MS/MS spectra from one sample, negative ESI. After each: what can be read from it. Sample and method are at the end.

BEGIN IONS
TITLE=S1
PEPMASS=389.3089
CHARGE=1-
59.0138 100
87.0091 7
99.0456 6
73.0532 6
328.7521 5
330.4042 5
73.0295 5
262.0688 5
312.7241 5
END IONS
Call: Tentative formulas, best first: C22H45O3S-, score 0.47. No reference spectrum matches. The spectrum may be mixed. RT = 13.4 min Energy setting: 30.

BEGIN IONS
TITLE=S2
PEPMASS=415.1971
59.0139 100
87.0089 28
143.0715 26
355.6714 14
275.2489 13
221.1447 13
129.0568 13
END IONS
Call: Ion formula probably C20H31O9-. Estimated probability 0.71. The spectrum may be mixed. RT = 13.4 min Energy setting: 30.
Fragment ions: 143.0715: C7H11O3-; 87.0089: C3H3O3-; 59.0139: C2H3O2-

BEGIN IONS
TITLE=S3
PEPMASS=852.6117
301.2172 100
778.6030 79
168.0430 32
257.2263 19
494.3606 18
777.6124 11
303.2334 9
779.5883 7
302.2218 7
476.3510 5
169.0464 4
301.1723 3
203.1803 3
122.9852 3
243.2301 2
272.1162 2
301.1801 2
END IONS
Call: Ion formula probably C48H87NO9P-. RT = 13.4 min Energy setting: 30.
Fragment ions: 494.3606: C25H53NO6P-; 476.3510: C25H51NO5P-; 303.2334: C20H31O2-; 301.2172: C20H29O2-; 168.0430: C4H11NO4P-

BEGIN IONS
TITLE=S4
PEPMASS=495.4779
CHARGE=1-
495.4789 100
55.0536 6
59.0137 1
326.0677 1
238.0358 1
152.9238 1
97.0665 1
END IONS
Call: Ion formula probably C32H63O3-. This scan alone may not settle the call. RT = 13.4 min Energy setting: 30.

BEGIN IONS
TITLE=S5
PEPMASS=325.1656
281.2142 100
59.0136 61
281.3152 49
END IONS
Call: Ion formula probably C17H25O6-. This ion alone may not settle the call. The spectrum may be mixed. RT = 13.4 min Energy setting: 30.

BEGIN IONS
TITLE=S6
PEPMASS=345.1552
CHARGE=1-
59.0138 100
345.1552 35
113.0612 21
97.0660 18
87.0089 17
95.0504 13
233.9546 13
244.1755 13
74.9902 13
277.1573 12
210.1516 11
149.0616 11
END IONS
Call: Ion formula probably C16H25O8-. Estimated probability 0.81. RT = 13.4 min Energy setting: 30.
Fragment ions: 345.1552: C16H25O8- precursor; 149.0616: C9H9O2-; 113.0612: C6H9O2-; 97.0660: C6H9O-; 95.0504: C6H7O-; 87.0089: C3H3O3-; 59.0138: C2H3O2-

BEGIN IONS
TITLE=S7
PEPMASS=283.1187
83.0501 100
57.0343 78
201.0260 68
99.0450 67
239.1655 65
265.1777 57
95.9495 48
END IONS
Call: Ion formula probably C14H19O6-. This scan alone may not settle the call. Estimated probability 0.90. The spectrum may be mixed. RT = 13.5 min Energy setting: 30.
Fragment ions: 99.0450: C5H7O2-; 83.0501: C5H7O-; 57.0343: C3H5O-

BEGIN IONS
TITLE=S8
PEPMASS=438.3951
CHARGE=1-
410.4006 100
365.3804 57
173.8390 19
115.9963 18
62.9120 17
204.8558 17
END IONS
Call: Ion formula probably C27H52NO3-. RT = 13.5 min Energy setting: 30.

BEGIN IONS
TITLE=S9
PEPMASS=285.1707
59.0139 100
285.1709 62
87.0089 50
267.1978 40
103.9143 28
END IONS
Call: Ion formula probably C15H25O5-. Estimated probability 0.62. The spectrum may be mixed. RT = 13.5 min Energy setting: 30.
Fragment ions: 285.1709: C15H25O5- precursor; 87.0089: C3H3O3-; 59.0139: C2H3O2-

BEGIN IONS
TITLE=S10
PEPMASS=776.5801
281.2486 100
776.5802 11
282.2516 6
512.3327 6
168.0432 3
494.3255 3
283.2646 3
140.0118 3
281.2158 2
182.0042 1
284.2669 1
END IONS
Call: Ion C42H83NO9P-, likely [M-H]- of C42H84NO9P; structure open. Estimated probability 0.75. RT = 13.5 min Energy setting: 30.
Fragment ions: 776.5802: C42H83NO9P- precursor; 281.2486: C18H33O2-

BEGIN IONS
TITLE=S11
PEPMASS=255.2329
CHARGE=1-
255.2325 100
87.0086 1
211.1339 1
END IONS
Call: Ion formula probably C16H31O2-. This scan alone may not settle the call. RT = 13.5 min Energy setting: 30.

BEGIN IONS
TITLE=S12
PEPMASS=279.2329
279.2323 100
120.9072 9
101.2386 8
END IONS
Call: Ion formula probably C18H31O2-. This scan alone may not settle the call. RT = 13.5 min Energy setting: 30.

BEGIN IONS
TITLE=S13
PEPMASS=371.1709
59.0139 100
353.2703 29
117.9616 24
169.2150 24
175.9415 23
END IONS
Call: Ion formula probably C18H27O8-. Much of the strong signal is not assigned to this ion. The spectrum may be mixed. RT = 13.5 min Energy setting: 30.

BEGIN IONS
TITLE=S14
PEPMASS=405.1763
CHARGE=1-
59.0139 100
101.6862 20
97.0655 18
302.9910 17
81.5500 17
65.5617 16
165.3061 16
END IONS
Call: Composition C18H29O10-; not identified further. Estimated probability 0.97. The spectrum may be mixed. RT = 13.5 min Energy setting: 30.
Fragment ions: 97.0655: C6H9O-; 59.0139: C2H3O2-

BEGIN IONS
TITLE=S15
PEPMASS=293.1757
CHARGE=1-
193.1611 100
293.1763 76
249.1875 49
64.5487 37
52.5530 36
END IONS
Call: Composition C17H25O4-; not identified further. This scan alone may not settle the call. RT = 13.5 min Energy setting: 30.

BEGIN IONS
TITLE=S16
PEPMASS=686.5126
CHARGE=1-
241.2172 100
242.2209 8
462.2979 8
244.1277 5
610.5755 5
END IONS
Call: Ion formula probably C38H73NO7P-. RT = 13.5 min Energy setting: 30.
Fragment ions: 462.2979: C23H45NO6P-; 241.2172: C15H29O2-

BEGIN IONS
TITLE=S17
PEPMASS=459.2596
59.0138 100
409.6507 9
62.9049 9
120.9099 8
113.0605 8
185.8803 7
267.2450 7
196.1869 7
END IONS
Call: Ion formula probably C23H39O9-. This scan alone may not settle the call. Estimated probability 0.86. The spectrum may be mixed. RT = 13.5 min Energy setting: 30.
Fragment ions: 113.0605: C6H9O2-; 59.0138: C2H3O2-

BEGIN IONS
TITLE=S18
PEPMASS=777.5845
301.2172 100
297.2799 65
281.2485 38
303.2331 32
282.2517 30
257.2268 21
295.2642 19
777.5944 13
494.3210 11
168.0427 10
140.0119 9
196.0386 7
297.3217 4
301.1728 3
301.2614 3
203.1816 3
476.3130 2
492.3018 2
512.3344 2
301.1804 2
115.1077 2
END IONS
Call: Ion C42H83NO9P-, likely [M-H]- of C42H84NO9P; structure open. Likely class: Glycerophospholipids. What was isolated is the M+1 isotope of that ion. Estimated probability 0.70. RT = 13.5 min Energy setting: 30.

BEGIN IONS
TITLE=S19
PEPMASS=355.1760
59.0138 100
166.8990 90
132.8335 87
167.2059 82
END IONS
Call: Ion formula probably C18H27O7-. This scan alone may not settle the call. The spectrum may be mixed. RT = 13.5 min Energy setting: 30.

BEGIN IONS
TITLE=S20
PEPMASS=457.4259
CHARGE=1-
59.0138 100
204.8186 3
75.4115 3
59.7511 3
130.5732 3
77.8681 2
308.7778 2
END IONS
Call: Ion formula probably C28H57O4-. Estimated probability 0.90. RT = 13.5 min Energy setting: 30.
Fragment ions: 59.0138: C2H3O2-

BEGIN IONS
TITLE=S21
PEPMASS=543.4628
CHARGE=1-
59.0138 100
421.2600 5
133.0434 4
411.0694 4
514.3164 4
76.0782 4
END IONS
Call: Ion formula probably C32H63O6-. Estimated probability 0.68. RT = 13.5 min Energy setting: 30.
Fragment ions: 59.0138: C2H3O2-

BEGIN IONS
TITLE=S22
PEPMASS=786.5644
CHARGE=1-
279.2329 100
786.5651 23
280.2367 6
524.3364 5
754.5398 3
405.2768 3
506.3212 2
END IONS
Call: Ion C43H81NO9P-, likely [M-H]- of C43H82NO9P; structure open. Likely class: Glycerophospholipids. Estimated probability 0.72. RT = 13.5 min Energy setting: 30.
Fragment ions: 786.5651: C43H81NO9P- precursor; 524.3364: C25H51NO8P-; 279.2329: C18H31O2-

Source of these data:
Sample origin: Caenorhabditis elegans
Instrument: Thermo Orbitrap ID-X Tribrid
Preparation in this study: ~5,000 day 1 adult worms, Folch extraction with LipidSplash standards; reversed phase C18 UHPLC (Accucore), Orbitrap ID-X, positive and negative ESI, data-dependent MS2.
Material: whole worms (day 1 adults)
Genotype: wild type
Medium: NGM plates with OP50, 51 mM NaCl
Time: day 1 adult
Method: negative mode lipidomics, C18
Project: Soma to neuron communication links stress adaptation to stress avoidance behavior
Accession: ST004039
